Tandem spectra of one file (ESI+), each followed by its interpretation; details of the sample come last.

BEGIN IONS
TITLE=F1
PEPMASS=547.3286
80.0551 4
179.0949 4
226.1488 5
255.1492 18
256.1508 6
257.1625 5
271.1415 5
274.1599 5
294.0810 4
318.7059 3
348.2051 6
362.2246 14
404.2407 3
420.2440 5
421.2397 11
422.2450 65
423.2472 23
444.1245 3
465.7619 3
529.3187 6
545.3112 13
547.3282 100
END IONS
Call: Likely formula C32H42N4O4 ([M+H]+, ion C32H43N4O4+). This scan alone may not settle the call. Observed at 4.8 min.
Peaks: 255.1492 C16H19N2O+; 274.1599 C20H20N+; 362.2246 C25H30O2+•; 420.2440 C29H30N3+; 421.2397 C30H31NO+•; 422.2450 C25H32N3O3+; 529.3187 C32H41N4O3+; 547.3282 precursor

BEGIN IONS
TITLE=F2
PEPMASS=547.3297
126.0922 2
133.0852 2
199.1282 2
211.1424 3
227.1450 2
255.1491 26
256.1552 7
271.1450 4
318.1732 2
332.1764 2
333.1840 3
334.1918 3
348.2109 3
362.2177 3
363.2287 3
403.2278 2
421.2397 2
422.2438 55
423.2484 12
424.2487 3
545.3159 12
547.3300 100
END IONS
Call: Likely formula C32H42N4O4 ([M+H]+, ion C32H43N4O4+). Observed at 4.8 min.
Peaks: 255.1491 C16H19N2O+; 271.1450 C16H19N2O2+; 334.1918 C21H24N3O+; 363.2287 C20H31N2O4+; 422.2438 C25H32N3O3+; 547.3300 precursor

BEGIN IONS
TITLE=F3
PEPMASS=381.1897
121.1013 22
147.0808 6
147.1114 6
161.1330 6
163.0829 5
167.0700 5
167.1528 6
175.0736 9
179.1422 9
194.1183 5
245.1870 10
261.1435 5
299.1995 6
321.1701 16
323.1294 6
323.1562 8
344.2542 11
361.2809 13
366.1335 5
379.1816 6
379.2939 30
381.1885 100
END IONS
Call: Best ion formula, uncertain: C18H30NaO7+. This scan alone may not settle the call. Observed at 4.8 min.

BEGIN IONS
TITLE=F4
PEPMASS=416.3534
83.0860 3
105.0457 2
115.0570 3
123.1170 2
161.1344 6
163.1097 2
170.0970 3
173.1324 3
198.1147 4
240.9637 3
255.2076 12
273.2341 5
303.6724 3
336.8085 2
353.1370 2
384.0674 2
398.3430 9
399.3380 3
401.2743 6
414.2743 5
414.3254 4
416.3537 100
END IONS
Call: The ion is C27H46NO2+. This scan alone may not settle the call. Observed at 4.8 min.

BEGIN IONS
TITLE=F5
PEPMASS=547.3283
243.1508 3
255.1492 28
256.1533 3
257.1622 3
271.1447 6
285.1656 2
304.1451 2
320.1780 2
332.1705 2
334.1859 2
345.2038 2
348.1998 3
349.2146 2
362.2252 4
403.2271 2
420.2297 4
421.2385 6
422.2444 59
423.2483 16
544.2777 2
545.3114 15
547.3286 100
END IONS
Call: Likely formula C32H42N4O4 ([M+H]+, ion C32H43N4O4+). Likely class: Tetrapyrroles and derivatives. Observed at 4.8 min.
Peaks: 255.1492 C16H19N2O+; 271.1447 C16H19N2O2+; 421.2385 C27H33O4+; 422.2444 C25H32N3O3+; 547.3286 precursor

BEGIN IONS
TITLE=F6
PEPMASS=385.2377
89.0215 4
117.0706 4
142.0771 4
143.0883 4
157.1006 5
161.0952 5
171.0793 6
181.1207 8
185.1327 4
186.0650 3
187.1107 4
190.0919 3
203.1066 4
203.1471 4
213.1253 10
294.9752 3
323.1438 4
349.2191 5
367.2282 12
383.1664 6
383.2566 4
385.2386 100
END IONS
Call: Best ion formula, uncertain: C24H33O4+. Observed at 4.8 min.

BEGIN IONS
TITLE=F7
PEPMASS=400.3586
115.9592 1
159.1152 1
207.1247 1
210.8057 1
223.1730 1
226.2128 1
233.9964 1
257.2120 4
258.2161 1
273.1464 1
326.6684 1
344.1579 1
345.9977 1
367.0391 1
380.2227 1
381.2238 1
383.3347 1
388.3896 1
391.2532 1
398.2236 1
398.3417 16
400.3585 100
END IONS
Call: Best ion formula, uncertain: C27H46NO+. This scan alone may not settle the call. Observed at 4.9 min.

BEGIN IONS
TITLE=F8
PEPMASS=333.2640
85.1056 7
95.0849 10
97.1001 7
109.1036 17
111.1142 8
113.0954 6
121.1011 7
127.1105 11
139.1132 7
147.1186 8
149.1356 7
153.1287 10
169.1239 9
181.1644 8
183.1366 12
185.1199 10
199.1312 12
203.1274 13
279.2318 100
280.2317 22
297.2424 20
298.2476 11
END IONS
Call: Likely formula C18H36O5 ([M+H]+, ion C18H37O5+). This scan alone may not settle the call. Observed at 4.9 min.
Ranked candidates for C18H36O5 [M+H]+: 9,10,12-trihydroxyoctadecanoic acid, CCCCCCC(O)CC(O)C(O)CCCCCCCC(=O)O 7%; Isophloionolic acid, O=C(O)CCCCCCCC(O)C(O)CCCCCCCCO 4%; 9,10,13-trihydroxystearic acid, CCCCCC(O)CCC(O)C(O)CCCCCCCC(=O)O 4%; something else 85%
Peaks: 95.0849 C7H11+; 113.0954 C7H13O+; 121.1011 C9H13+; 203.1274 C10H19O4+; 279.2318 C18H31O2+; 297.2424 C18H33O3+

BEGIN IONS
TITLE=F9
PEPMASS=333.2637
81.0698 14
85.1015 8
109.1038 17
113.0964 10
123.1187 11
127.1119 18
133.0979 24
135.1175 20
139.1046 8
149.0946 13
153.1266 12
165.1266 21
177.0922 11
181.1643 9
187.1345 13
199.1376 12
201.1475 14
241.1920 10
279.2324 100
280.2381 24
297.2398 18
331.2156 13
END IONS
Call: Likely formula C18H36O5 ([M+H]+, ion C18H37O5+). Likely class: Fatty Acyls. Observed at 4.9 min.
Ranked candidates for C18H36O5 [M+H]+: Isophloionolic acid, O=C(O)CCCCCCCC(O)C(O)CCCCCCCCO 7%; 9,10,12-trihydroxyoctadecanoic acid, CCCCCCC(O)CC(O)C(O)CCCCCCCC(=O)O 3%; something else 90%
Peaks: 81.0698 C6H9+; 85.1015 C6H13+; 113.0964 C7H13O+; 127.1119 C8H15O+; 135.1175 C10H15+; 153.1266 C10H17O+; 165.1266 C11H17O+; 279.2324 C18H31O2+

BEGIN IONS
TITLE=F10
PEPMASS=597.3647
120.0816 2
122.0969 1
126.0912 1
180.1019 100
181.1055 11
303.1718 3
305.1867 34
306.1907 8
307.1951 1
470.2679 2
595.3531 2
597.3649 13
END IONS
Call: Likely Stercobilinogen, CCC1C(=O)NC(Cc2[nH]c(Cc3[nH]c(CC4NC(=O)C(C)C4CC)c(C)c3CCC(=O)O)c(CCC(=O)O)c2C)C1C (C33H48N4O6, [M+H]+). Observed at 4.9 min.
Ranked candidates for C33H48N4O6 [M+H]+: Stercobilinogen, CCC1C(=O)NC(Cc2[nH]c(Cc3[nH]c(CC4NC(=O)C(C)C4CC)c(C)c3CCC(=O)O)c(CCC(=O)O)c2C)C1C 72%; something else 28%
Peaks: 180.1019 C10H14NO2+; 305.1867 C17H25N2O3+; 597.3649 precursor

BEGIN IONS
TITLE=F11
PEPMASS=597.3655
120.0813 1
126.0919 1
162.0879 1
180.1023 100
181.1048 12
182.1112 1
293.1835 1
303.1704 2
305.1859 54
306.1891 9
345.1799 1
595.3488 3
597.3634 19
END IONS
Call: Likely Stercobilinogen, CCC1C(=O)NC(Cc2[nH]c(Cc3[nH]c(CC4NC(=O)C(C)C4CC)c(C)c3CCC(=O)O)c(CCC(=O)O)c2C)C1C (C33H48N4O6, [M+H]+). Observed at 4.9 min.
Ranked candidates for C33H48N4O6 [M+H]+: Stercobilinogen, CCC1C(=O)NC(Cc2[nH]c(Cc3[nH]c(CC4NC(=O)C(C)C4CC)c(C)c3CCC(=O)O)c(CCC(=O)O)c2C)C1C 72%; something else 28%
Peaks: 180.1023 C10H14NO2+; 305.1859 C17H25N2O3+; 597.3634 precursor

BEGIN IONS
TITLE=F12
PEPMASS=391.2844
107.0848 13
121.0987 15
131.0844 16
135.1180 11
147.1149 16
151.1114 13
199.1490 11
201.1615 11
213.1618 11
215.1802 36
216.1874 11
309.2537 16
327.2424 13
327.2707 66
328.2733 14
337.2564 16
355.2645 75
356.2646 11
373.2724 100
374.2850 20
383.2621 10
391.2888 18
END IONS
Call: The ion is C24H39O4+. This scan alone may not settle the call. Observed at 4.9 min.

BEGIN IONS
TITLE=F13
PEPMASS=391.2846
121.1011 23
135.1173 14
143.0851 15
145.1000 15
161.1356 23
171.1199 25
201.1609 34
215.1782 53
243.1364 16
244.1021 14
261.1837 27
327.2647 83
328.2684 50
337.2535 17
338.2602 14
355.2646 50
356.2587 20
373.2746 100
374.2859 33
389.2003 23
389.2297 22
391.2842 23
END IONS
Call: Likely formula C24H38O4 ([M+H]+, ion C24H39O4+). Some main peaks are unassigned, so the spectrum may be mixed. Observed at 5.0 min.

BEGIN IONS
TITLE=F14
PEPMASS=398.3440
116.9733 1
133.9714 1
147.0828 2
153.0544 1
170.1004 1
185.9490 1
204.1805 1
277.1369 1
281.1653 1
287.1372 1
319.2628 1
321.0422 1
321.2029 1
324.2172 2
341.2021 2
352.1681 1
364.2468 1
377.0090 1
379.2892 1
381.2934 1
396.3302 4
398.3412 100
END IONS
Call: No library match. No formula scored well. Low-mass fragments fit 153.0544 C8H9O3+. Observed at 5.0 min.

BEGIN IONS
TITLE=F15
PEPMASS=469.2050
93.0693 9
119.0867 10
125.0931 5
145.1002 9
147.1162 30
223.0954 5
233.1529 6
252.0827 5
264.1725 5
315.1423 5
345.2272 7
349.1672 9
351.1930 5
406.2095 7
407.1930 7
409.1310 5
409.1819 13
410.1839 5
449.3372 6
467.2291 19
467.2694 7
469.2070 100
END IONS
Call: Best ion formula, uncertain: C21H34NaO10+. Observed at 5.0 min.

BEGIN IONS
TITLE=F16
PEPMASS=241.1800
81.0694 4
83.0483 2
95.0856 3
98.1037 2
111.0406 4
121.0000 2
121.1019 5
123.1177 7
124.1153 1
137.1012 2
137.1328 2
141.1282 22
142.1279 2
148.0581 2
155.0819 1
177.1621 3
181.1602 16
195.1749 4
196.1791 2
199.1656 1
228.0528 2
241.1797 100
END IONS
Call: The ion is C14H25O3+. This scan alone may not settle the call. Observed at 5.0 min.
Peaks: 81.0694 C6H9+; 83.0483 C5H7O+; 95.0856 C7H11+; 121.1019 C9H13+; 123.1177 C9H15+; 137.1328 C10H17+; 141.1282 C9H17O+; 195.1749 C13H23O+; 241.1797 precursor

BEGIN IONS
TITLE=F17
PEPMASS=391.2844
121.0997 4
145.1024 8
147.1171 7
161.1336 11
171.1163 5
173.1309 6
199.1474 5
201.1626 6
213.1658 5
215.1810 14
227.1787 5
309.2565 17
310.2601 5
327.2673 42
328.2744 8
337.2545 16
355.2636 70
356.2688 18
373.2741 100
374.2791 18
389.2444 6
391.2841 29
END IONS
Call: Tentatively 12-Ketolithocholic acid, CC(CCC(=O)O)C1CCC2C3CCC4CC(O)CCC4(C)C3CC(=O)C12C (C24H38O4, [M+H]+). Observed at 5.0 min.
Ranked candidates for C24H38O4 [M+H]+: 12-Ketolithocholic acid, CC(CCC(=O)O)C1CCC2C3CCC4CC(O)CCC4(C)C3CC(=O)C12C 59%; CC(CCC(=O)O)C1CCC2C3CCC4CCCCC4(C)C3C(=O)C(O)C12C 7%; 3beta-Hydroxy-11-oxo-5beta-cholan-24-oic Acid, CC(CCC(=O)O)C1CCC2C3CCC4CC(O)CCC4(C)C3C(=O)CC12C 4%; 3a,7k-chenodeoxy-cholic-acid, CC(CCC(=O)O)C1CCC2C3C(=O)CC4CC(O)CCC4(C)C3CCC12C 4%; 7beta-Hydroxy-12-oxo-5beta-cholan-24-oic Acid, CC(CCC(=O)O)C1CCC2C3C(O)CC4CCCCC4(C)C3CC(=O)C12C 4%; something else 22%
Peaks: 147.1171 C11H15+; 161.1336 C12H17+; 171.1163 C13H15+; 199.1474 C15H19+; 227.1787 C17H23+; 355.2636 C24H35O2+; 373.2741 C24H37O3+; 391.2841 precursor

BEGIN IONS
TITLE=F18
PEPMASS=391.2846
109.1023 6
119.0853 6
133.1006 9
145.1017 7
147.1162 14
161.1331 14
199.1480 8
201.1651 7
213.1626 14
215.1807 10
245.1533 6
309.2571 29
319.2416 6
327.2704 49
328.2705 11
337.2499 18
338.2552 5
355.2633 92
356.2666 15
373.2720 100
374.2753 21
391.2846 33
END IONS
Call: The ion is C24H39O4+. This scan alone may not settle the call. Observed at 5.0 min.

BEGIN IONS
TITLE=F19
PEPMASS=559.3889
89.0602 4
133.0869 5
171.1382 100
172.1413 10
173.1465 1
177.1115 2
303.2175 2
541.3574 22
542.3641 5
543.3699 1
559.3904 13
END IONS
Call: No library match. Tentative formulas, best first: C36H51N2O3+ 0.69. Top candidate: [M+H]+ of C36H50N2O3. Under C36H51N2O3+: fragment formulas: 542.3641 C36H48NO3+, 171.1382 C10H19O2+. Observed at 5.1 min.

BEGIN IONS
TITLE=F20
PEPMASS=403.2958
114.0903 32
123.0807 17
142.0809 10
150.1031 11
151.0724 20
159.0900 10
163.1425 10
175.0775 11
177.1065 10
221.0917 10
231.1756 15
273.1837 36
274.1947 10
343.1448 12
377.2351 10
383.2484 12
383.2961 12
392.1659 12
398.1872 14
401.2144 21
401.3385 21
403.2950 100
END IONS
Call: Best ion formula, uncertain: C24H39N2O3+. Observed at 5.1 min.

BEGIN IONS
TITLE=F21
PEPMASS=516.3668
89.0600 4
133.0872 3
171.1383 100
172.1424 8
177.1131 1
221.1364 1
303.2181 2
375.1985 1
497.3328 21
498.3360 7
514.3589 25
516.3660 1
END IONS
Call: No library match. Tentative formulas, best first: C31H50NO5+ 0.08. Low-mass fragments fit 171.1383 C10H19O2+. Observed at 5.1 min.

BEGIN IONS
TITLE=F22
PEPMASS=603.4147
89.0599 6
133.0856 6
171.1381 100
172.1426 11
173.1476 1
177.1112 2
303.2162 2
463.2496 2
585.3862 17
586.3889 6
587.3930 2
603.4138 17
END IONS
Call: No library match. Tentative formulas, best first: C38H55N2O4+ 0.63. Low-mass fragments fit 171.1381 C10H19O2+, 133.0856 C6H13O3+, 89.0599 C4H9O2+. Observed at 5.1 min.

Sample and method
Organism or sample type: Homo sapiens
MS platform: maXis impact HD
Sample: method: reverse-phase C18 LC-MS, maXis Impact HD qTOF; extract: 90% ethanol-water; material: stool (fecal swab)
Dataset: American Gut Phase 1 - Metabolomics
